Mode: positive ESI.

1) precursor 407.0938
407.0941  100 [C17H20NaO10+ precursor]; 304.2432  3;
268.0812  4; 246.0461  6;
245.0421  66 [C11H10NaO5+]; 230.0171  4;
209.1165  13 [C12H17O3+]; 192.1079  3;
191.1062  6 [C12H15O2+]; 179.0702  5 [C10H11O3+];
167.0701  6 [C9H11O3+]; 158.9735  3;
151.0385  4 [C8H7O3+]; 141.0545  5 [C7H9O3+];
140.0682  5; 137.0598  4 [C8H9O2+];
134.9712  4; 127.0383  3 [C6H7O3+];
124.0399  16; 123.0445  6 [C7H7O2+];
109.0291  5 [C6H5O2+]; 105.0698  3 [C8H9+];
85.0282  4 [C4H5O2+]
-> Best ion formula, uncertain: C17H20NaO10+. Another ion of the same compound would help confirm this. RT = 2.0 min

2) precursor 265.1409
265.1409  100 [C13H22NaO4+ precursor]; 219.1003  2 [C11H16NaO3+ (loss of C2H6O)];
207.1003  6 [C10H16NaO3+ (loss of C3H6O)]; 205.0860  7;
201.1480  13 [C11H21O3+ (loss of C2HNaO)]; 195.0652  15;
191.0704  2; 187.0749  2;
183.1380  15 [C11H19O2+ (loss of C2H3NaO2)]; 178.1222  2;
177.0545  2; 173.0598  6;
167.0702  4 [C9H11O3+ (loss of C4H11NaO)]; 163.0393  2;
153.0181  2; 147.0443  4;
145.0648  2 [C10H9O+]; 139.0754  6 [C8H11O2+];
137.0599  7 [C8H9O2+]; 122.0711  2;
116.9858  2; 99.0804  2 [C6H11O+];
97.0648  2 [C6H9O+]; 97.0285  2 [C5H5O2+];
95.0855  4 [C7H11+]; 73.0651  4 [C4H9O+];
71.0496  4 [C4H7O+]; 69.0338  2 [C4H5O+]
-> Best ion formula, uncertain: C13H22NaO4+. Another ion of the same compound would help confirm this. RT = 1.9 min

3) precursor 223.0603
223.0603  100 [C11H11O5+ precursor]; 209.0391  2;
208.0367  14 [C10H8O5+•]; 205.1226  2;
205.0854  4; 205.0506  3 [C11H9O4+ (loss of H2O)];
200.9724  2; 191.0703  2;
191.0294  2; 190.0260  22 [C10H6O4+•];
178.1226  3; 177.9561  2;
177.0909  2; 175.0750  2;
165.0548  6 [C9H9O3+ (loss of C2H2O2)]; 163.0754  3;
163.0392  5 [C9H7O3+ (loss of C2H4O2)]; 162.0313  6 [C9H6O3+•];
155.9743  2; 145.0647  2 [C10H9O+ (loss of CH2O4)];
135.0438  2 [C8H7O2+ (loss of C3H4O3)]; 123.0800  2 [C8H11O+ (loss of C3O4)];
121.0647  4 [C8H9O+]; 119.0490  3 [C8H7O+];
107.0491  2 [C7H7O+]; 93.0700  6 [C7H9+];
79.0542  2 [C6H7+]; 58.0656  5
-> [M+H]+ of C11H10O5; probably Isofraxidin, COc1cc2ccc(=O)oc2c(OC)c1O or a near isomer. RT = 2.0 min.
Candidates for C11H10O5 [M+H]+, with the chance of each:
  Isofraxidin, COc1cc2ccc(=O)oc2c(OC)c1O (0.27)
  Fraxidin, COc1cc2ccc(=O)oc2c(O)c1OC (0.12)
  something else (0.61)

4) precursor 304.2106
304.2087  11 [C15H30NO5+ precursor]; 287.0916  9;
275.0914  9; 251.1287  9;
241.1428  26 [C13H21O4+ (loss of C2H9NO)]; 223.1328  34 [C13H19O3+ (loss of C2H11NO2)];
197.0440  10; 192.0388  7;
183.1019  8; 163.0756  16 [C10H11O2+];
162.0672  6; 151.0389  6 [C8H7O3+];
149.0961  6 [C10H13O+]; 147.0439  7 [C9H7O2+];
141.0909  8 [C8H13O2+]; 139.0390  7 [C7H7O3+];
137.0597  46 [C8H9O2+]; 135.0804  6 [C9H11O+];
125.0233  100 [C6H5O3+]; 123.0804  6 [C8H11O+];
123.0440  6 [C7H7O2+]; 113.0598  7 [C6H9O2+];
111.0802  8 [C7H11O+]; 107.0488  6 [C7H7O+];
101.0600  7 [C5H9O2+]; 99.0440  21 [C5H7O2+];
95.0857  7 [C7H11+]; 95.0492  7 [C6H7O+]
-> Likely formula C15H26O5 ([M+NH4]+, ion C15H30NO5+). This scan alone may not settle the call. RT = 2.0 min

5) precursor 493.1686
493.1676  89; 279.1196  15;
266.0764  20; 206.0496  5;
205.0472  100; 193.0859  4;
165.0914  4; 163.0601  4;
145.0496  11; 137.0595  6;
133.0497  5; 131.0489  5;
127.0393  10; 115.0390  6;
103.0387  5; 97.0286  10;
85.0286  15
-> Formula candidates: C22H30NaO11+ 0.26. By mass alone: 127.0393 C6H7O3+, 115.0390 C5H7O3+, 97.0286 C5H5O2+, 85.0286 C4H5O2+. RT = 2.0 min

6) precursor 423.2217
243.1587  9 [C13H23O4+]; 225.1485  52 [C13H21O3+];
207.1379  48 [C13H19O2+]; 199.1692  11 [C12H23O2+];
189.1276  28 [C13H17O+]; 183.1380  36 [C11H19O2+];
165.1275  26 [C11H17O+]; 163.1481  45 [C12H19+];
161.1325  24 [C12H17+]; 148.1201  12;
147.1168  100 [C11H15+]; 145.1012  9 [C11H13+];
125.0597  13 [C7H9O2+]; 123.1166  10 [C9H15+];
121.1010  19 [C9H13+]; 119.0855  12 [C9H11+];
109.1011  20 [C8H13+]; 107.0855  21 [C8H11+];
105.0698  20 [C8H9+]; 99.0804  16 [C6H11O+];
95.0855  33 [C7H11+]; 93.0699  12 [C7H9+];
91.0540  10 [C7H7+]; 85.0649  47 [C5H9O+];
83.0857  11 [C6H11+]; 81.0700  62 [C6H9+];
71.0495  38 [C4H7O+]; 67.0546  21 [C5H7+]
-> Likely formula C19H34O10 ([M+H]+, ion C19H35O10+). RT = 2.0 min

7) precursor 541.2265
541.2253  94 [C26H37O12+ precursor]; 283.1514  4;
271.0961  9 [C16H15O4+]; 237.1118  10 [C13H17O4+];
220.1058  6; 219.1021  47 [C13H15O3+];
189.0910  19 [C12H13O2+]; 157.0648  21 [C11H9O+];
140.0685  12; 137.0596  13 [C8H9O2+];
131.0699  4 [C6H11O3+]; 114.0631  5;
113.0598  100 [C6H9O2+]; 101.0598  13 [C5H9O2+]
-> Best ion formula, uncertain: C26H37O12+. RT = 2.0 min

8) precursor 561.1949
561.1949  100 [C26H34NaO12+ precursor]; 399.1406  11 [C20H24NaO7+];
381.1163  2; 310.1650  2;
279.1202  5 [C13H20NaO5+]; 202.0606  4 [C10H11NaO3+•];
163.0756  2 [C10H11O2+]; 140.0681  9;
137.0596  3 [C8H9O2+]; 131.0492  5 [C9H7O+];
97.0282  3 [C5H5O2+]; 81.1092  2
-> Best ion formula, uncertain: C26H34NaO12+. RT = 2.0 min.
Candidates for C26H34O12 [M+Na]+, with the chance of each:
  CC=C1C(OC2OC(CO)C(O)C(O)C2O)CC=C(C(=O)OC)C1CC(=O)OCCc1ccc(O)c(O)c1 (0.20)
  something else (0.80)

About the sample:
Organism: Mus musculus
Mass spectrometer: Q Exactive
Study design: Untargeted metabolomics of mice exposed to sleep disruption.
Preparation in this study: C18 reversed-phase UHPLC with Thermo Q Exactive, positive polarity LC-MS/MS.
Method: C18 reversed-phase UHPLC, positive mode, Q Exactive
Treatment: sleep disruption (group not specified)
Strain: C57BL/6N
Data set: ONR MouseStudy
